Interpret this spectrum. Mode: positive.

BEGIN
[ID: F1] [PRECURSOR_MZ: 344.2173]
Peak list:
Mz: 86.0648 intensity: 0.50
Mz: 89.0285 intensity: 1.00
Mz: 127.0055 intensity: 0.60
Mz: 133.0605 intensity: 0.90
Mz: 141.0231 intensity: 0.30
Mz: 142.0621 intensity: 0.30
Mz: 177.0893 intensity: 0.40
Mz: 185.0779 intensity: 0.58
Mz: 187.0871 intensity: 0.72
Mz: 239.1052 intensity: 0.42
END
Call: No confident match or formula. Observed at 147 s.

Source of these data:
Organism or sample type: Clitocybe Gray Group
Mass spectrometer: impact HD
This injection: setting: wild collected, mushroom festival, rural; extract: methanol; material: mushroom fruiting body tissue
Data set: Mount Pisgah Mushrooms 2019 Samples
